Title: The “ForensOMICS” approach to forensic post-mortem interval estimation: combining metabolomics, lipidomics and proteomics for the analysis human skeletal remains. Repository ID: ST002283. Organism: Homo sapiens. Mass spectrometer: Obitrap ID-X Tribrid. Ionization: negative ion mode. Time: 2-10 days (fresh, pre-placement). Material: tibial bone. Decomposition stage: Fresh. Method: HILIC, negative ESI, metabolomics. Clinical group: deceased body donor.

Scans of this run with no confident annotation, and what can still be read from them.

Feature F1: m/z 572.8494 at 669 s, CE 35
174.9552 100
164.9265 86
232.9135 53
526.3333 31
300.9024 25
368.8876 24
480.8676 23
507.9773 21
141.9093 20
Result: Reads as inorganic or metal-containing ion.

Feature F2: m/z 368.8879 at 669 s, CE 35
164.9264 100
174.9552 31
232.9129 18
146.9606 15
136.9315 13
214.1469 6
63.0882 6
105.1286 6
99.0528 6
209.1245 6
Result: Reads as inorganic or metal-containing ion. The spectrum may be mixed.

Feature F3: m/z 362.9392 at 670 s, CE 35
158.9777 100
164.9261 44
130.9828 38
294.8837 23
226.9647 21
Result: Reads as inorganic or metal-containing ion.

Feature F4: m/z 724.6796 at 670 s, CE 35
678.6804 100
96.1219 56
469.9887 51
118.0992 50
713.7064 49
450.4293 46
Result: Tentatively the lipid Cer 44:0;O2 (C44H89NO3, [M+HCOO]-).

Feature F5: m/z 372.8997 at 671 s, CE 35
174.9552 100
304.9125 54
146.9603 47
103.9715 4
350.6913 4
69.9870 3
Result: Reads as inorganic or metal-containing ion.

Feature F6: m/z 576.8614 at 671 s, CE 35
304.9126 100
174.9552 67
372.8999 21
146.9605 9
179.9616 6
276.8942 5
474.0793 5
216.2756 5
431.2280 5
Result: Reads as inorganic or metal-containing ion.

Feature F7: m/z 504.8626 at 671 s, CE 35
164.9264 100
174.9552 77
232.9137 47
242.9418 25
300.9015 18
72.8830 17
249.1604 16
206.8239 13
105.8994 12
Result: Reads as inorganic or metal-containing ion.

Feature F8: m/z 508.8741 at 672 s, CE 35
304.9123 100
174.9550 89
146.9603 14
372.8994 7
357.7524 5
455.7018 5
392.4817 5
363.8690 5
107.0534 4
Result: Reads as inorganic or metal-containing ion.

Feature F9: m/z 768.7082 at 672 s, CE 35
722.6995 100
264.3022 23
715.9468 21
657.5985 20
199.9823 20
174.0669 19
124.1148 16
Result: Precursor loses CH2O2 to 722.6995. Ion formula probably C47H94NO6-.

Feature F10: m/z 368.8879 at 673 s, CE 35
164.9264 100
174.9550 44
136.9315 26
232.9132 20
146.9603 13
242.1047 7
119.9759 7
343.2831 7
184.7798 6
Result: Reads as inorganic or metal-containing ion. The spectrum may be mixed.

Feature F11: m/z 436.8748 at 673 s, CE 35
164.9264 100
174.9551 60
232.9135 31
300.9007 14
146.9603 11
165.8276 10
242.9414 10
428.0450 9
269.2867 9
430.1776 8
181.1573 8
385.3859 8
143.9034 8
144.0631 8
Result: Reads as inorganic or metal-containing ion.

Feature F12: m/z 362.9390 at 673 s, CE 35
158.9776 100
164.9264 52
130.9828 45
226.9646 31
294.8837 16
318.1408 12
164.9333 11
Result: Reads as inorganic or metal-containing ion.

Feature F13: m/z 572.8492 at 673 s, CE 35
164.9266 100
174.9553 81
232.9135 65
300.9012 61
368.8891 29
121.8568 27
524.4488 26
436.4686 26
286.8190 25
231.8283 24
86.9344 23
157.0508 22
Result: Reads as inorganic or metal-containing ion.

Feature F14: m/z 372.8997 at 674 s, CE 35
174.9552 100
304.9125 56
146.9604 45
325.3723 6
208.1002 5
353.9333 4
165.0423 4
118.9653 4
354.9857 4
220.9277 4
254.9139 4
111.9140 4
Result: Reads as inorganic or metal-containing ion.

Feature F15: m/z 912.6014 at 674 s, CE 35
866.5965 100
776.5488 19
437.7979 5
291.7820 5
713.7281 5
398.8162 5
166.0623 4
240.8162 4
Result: Precursor loses CH2O2 to 866.5965. Ion formula probably C49H87NO12P-. This ion alone may not settle the call.
